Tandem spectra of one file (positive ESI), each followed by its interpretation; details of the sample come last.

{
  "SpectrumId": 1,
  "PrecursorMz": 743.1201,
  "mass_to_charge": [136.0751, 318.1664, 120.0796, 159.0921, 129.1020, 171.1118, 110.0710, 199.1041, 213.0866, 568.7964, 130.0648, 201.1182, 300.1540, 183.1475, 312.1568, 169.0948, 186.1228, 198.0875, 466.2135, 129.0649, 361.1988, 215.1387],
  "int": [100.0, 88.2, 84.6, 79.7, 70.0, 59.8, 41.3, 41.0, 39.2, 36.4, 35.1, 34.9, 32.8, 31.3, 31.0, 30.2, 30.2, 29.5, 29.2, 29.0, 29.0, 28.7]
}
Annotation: Low-mass fragments fit 130.0648 C9H8N+, 129.0649 C5H9N2O2+. Commonly read as 130.0648 (indole methylene), though other structures fit. tR 5.7 min.

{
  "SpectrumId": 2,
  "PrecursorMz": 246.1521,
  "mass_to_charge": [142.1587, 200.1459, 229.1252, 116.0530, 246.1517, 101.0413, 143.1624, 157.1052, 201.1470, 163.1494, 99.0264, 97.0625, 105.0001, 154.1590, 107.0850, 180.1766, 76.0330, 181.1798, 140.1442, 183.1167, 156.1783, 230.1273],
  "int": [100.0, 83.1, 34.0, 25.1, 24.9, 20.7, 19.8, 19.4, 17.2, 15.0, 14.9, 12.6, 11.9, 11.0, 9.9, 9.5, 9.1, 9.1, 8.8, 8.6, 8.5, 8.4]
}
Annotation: Ion formula probably C12H24NO2S+. tR 6.0 min.
Fragment ions: 99.0264: C5H7S+; 101.0413: C5H9S+; 105.0001: C3H5O2S+; 107.0850: C8H11+; 116.0530: C5H10NS+; 142.1587: C9H20N+; 154.1590: C10H20N+ (loss of C2H4O2S); 157.1052: C9H17S+ (loss of C3H7NO2); 200.1459: C11H22NS+ (loss of CH2O2); 229.1252: C12H21O2S+ (loss of NH3); 246.1517: precursor

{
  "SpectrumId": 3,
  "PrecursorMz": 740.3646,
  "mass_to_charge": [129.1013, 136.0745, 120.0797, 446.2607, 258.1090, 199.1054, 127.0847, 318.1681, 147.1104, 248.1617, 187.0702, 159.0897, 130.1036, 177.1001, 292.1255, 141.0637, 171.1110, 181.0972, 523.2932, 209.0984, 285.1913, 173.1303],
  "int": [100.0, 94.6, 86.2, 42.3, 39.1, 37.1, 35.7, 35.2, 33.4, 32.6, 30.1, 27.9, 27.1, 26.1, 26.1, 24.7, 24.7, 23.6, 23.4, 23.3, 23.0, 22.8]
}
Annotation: Not annotated. tR 5.7 min.

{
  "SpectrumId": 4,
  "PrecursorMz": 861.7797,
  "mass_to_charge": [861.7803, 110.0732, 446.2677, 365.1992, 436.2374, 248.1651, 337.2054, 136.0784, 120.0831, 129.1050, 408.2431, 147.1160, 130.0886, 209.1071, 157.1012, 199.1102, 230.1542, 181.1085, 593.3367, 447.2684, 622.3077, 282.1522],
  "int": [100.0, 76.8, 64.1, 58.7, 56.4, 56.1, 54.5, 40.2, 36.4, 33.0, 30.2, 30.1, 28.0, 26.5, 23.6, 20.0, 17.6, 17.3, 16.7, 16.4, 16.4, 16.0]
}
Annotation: Low-mass fragments fit 157.1012 C12H13+, 147.1160 C11H15+. tR 5.5 min.

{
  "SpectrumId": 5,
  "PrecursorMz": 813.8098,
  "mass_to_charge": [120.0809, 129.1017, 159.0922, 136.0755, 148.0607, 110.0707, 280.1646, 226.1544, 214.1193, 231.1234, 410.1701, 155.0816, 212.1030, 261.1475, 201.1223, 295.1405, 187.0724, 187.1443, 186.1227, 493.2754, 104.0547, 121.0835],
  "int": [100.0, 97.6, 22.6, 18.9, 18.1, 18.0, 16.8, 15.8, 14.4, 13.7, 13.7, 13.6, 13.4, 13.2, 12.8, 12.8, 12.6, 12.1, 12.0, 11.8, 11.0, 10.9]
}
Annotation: No annotation. tR 5.9 min.

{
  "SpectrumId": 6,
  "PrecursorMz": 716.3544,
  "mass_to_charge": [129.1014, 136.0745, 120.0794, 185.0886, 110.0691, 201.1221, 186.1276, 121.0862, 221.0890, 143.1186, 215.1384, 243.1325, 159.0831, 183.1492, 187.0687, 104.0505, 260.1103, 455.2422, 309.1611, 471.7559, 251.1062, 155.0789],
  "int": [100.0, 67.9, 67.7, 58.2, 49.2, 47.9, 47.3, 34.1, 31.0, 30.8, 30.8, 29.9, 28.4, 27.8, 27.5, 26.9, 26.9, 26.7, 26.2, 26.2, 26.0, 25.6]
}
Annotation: Low-mass fragments fit 143.1186 C7H15N2O+, 121.0862 C5H13O3+. tR 5.7 min.

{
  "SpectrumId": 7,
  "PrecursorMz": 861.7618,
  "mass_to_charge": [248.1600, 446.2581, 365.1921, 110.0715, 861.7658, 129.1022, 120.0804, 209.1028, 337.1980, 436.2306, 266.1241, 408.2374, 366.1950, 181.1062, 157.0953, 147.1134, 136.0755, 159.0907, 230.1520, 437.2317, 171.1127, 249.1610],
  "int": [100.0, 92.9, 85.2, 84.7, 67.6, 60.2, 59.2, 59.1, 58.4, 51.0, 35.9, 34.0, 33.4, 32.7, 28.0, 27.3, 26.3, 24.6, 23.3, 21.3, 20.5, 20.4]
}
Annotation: Low-mass fragments fit 159.0907 C10H11N2+. Commonly read as 159.0907 (tryptophan immonium), though other structures fit. tR 5.5 min.

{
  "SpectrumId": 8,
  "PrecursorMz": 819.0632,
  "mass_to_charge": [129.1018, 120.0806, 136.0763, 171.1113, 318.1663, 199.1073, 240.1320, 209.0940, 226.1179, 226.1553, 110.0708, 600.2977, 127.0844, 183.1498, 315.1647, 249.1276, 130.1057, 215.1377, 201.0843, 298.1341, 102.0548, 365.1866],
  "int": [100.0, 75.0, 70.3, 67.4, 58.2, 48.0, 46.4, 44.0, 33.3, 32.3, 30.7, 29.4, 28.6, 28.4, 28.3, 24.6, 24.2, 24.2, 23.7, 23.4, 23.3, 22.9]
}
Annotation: Low-mass fragments fit 136.0763 C8H10NO+, 102.0548 C4H8NO2+. Commonly read as 136.0763 (tyrosine immonium), though other structures fit. tR 5.8 min.

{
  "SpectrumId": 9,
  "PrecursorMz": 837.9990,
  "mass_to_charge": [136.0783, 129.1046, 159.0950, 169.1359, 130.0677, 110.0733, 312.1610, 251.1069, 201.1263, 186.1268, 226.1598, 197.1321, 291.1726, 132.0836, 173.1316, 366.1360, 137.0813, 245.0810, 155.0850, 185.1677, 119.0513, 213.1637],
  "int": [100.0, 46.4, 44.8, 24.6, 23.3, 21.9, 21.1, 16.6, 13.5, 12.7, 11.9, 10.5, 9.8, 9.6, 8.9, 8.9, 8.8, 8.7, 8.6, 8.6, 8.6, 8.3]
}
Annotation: Low-mass fragments fit 173.1316 C13H17+, 155.0850 C12H11+. tR 5.4 min.

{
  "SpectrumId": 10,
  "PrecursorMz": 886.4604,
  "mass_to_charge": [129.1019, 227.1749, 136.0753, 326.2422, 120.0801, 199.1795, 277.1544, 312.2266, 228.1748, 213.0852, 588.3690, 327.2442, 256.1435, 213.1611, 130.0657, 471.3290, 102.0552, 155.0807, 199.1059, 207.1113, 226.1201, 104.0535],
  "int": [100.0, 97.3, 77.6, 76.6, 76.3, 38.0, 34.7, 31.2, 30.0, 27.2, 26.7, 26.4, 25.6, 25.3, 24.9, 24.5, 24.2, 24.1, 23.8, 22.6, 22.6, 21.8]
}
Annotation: Low-mass fragments fit 130.0657 C9H8N+, 102.0552 C4H8NO2+. Commonly read as 130.0657 (indole methylene), though other structures fit. tR 6.1 min.

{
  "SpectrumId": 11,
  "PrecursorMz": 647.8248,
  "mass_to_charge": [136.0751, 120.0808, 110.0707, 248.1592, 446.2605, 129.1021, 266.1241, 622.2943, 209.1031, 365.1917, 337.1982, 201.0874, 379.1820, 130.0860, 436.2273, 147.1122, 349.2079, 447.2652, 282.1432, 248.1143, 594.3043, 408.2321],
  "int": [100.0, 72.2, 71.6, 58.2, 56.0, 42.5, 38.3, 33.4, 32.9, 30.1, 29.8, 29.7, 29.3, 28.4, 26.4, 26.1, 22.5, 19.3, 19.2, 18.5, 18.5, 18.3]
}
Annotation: Low-mass fragments fit 147.1122 C6H15N2O2+. tR 5.5 min.

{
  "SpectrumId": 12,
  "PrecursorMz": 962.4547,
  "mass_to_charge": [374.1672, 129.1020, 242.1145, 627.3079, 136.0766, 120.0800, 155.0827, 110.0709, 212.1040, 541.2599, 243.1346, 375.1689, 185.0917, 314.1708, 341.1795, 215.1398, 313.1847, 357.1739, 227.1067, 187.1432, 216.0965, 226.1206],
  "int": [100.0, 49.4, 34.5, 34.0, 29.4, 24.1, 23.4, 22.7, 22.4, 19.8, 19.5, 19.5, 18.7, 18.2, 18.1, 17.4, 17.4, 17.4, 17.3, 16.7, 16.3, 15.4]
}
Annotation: No confident match or formula. tR 5.9 min.

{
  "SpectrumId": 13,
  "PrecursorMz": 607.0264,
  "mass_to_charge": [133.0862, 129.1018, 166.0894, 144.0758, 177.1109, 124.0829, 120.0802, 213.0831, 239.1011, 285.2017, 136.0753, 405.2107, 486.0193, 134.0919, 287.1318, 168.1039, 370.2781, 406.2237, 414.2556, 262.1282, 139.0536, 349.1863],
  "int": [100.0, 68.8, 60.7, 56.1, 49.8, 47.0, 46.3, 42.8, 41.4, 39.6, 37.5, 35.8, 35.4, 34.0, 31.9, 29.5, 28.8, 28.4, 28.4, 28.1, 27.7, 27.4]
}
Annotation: Low-mass fragments fit 144.0758 C5H10N3O2+, 133.0862 C6H13O3+. Commonly read as 133.0862 (polyethylene glycol unit), though other structures fit. tR 5.6 min.

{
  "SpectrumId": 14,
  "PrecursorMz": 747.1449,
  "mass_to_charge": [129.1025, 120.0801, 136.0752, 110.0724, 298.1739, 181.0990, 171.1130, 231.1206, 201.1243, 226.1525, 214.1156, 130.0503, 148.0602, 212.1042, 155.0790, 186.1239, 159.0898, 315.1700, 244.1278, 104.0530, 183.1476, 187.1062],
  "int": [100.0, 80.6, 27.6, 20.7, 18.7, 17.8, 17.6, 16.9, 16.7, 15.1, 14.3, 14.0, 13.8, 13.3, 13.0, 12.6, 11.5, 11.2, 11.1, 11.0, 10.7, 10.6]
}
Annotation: Low-mass fragments fit 130.0503 C5H8NO3+. tR 5.9 min.

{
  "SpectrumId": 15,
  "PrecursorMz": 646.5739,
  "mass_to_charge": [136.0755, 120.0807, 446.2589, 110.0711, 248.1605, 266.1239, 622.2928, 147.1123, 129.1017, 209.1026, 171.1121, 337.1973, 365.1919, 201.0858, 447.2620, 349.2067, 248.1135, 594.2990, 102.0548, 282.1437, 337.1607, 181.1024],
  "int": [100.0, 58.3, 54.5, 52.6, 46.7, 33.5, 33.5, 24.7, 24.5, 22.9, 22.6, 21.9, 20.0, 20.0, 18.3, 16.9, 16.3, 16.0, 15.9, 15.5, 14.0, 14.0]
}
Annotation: Low-mass fragments fit 147.1123 C6H15N2O2+, 102.0548 C4H8NO2+. tR 5.5 min.

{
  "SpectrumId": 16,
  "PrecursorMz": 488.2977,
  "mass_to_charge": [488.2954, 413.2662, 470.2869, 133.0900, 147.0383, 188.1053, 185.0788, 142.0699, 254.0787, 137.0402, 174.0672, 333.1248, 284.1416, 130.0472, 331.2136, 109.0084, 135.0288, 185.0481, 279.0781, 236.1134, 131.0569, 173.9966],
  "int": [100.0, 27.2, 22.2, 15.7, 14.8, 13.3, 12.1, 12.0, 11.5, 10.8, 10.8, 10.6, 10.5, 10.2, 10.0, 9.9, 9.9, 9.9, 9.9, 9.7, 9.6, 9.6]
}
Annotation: [M+Na]+ of C26H43NO6; best candidate, uncertain: glycocholic acid, CC(CCC(=O)NCC(=O)O)C1CCC2C3C(O)CC4CC(O)CCC4(C)C3CC(O)C12C. Likely class: Steroids and steroid derivatives. This scan alone may not settle the call. tR 6.3 min.
Fragment ions: 130.0472: C3H9NNaO3+; 135.0288: C4H7O5+; 174.0672: C11H10O2+•; 185.0788: C7H14NaO4+; 236.1134: C9H18NO6+; 331.2136: C20H29NO3+•; 413.2662: C24H38NaO4+ (loss of C2H5NO2); 470.2869: C26H41NNaO5+ (loss of H2O); 488.2954: precursor
Candidates for C26H43NO6 [M+Na]+, with the chance of each: glycocholic acid, CC(CCC(=O)NCC(=O)O)C1CCC2C3C(O)CC4CC(O)CCC4(C)C3CC(O)C12C, p=55%; CC(CCC(=O)NCC(=O)O)C1CCC2C3(O)CCC4CC(O)CCC4(C)C3CC(O)C12C, p=3%; something else, p=42%

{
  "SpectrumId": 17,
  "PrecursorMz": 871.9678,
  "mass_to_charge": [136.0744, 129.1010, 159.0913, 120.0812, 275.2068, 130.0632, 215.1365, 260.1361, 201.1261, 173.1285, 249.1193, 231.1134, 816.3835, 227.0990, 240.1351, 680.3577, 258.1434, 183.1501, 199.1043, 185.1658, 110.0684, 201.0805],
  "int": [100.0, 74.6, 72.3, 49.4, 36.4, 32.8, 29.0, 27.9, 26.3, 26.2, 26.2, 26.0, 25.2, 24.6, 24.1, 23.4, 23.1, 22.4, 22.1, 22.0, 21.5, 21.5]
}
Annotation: Low-mass fragments fit 159.0913 C10H11N2+. Commonly read as 159.0913 (tryptophan immonium), though other structures fit. tR 6.0 min.

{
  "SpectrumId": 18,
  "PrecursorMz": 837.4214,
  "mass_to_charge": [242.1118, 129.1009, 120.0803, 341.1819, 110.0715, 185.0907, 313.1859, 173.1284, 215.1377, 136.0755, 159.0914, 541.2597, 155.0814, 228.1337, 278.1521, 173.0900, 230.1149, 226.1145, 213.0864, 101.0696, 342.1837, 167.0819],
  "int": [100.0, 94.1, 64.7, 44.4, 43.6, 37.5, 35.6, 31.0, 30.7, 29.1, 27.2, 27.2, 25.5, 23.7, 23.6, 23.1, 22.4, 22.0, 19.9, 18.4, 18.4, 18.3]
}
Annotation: Low-mass fragments fit 159.0914 C10H11N2+, 101.0696 C4H9N2O+. Commonly read as 159.0914 (tryptophan immonium), though other structures fit. tR 5.8 min.

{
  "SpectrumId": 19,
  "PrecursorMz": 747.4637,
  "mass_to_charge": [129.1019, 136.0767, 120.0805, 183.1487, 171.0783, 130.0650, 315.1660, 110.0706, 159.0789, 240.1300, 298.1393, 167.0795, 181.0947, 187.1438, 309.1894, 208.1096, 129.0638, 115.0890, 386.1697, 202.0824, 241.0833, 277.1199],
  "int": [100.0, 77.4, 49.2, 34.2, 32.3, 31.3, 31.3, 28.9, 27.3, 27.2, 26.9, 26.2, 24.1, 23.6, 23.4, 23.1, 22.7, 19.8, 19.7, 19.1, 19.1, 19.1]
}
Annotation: Low-mass fragments fit 130.0650 C9H8N+, 110.0706 C5H8N3+. Commonly read as 130.0650 (indole methylene), 110.0706 (histidine immonium), though other structures fit. tR 5.8 min.

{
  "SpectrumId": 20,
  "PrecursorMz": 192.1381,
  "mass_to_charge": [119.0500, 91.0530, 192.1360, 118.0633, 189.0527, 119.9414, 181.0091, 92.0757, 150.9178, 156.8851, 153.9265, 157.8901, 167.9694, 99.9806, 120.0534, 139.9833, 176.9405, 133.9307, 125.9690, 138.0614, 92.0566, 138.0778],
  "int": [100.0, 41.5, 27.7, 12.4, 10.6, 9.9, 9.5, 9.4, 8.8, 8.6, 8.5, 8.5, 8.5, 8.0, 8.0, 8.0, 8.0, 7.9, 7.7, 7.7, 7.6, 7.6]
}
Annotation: Ion formula C12H18NO+; adduct and structure open. tR 6.0 min.

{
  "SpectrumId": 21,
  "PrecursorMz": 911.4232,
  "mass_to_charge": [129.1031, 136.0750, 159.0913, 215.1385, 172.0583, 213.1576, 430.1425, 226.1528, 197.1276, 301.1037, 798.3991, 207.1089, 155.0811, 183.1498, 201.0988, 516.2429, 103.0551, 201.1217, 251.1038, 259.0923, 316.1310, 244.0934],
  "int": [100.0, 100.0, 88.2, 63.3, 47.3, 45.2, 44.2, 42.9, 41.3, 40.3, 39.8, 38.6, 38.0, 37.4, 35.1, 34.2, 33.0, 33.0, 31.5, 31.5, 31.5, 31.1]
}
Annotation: Low-mass fragments fit 159.0913 C10H11N2+. Commonly read as 159.0913 (tryptophan immonium), though other structures fit. tR 5.7 min.

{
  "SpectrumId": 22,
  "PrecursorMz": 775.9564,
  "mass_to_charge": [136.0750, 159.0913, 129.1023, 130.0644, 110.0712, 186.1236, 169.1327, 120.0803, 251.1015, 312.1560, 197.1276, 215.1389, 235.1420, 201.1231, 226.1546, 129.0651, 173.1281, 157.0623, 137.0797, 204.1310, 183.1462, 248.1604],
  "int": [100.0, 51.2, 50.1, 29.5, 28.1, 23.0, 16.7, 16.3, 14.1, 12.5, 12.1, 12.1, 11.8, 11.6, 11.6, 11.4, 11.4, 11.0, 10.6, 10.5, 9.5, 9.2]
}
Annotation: Low-mass fragments fit 159.0913 C10H11N2+, 130.0644 C9H8N+, 129.0651 C5H9N2O2+. Commonly read as 159.0913 (tryptophan immonium), 130.0644 (indole methylene), though other structures fit. tR 5.5 min.

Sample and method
Species: Homo sapiens
Instrument: maXis
Run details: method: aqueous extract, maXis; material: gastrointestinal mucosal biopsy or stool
Title: Human dataset
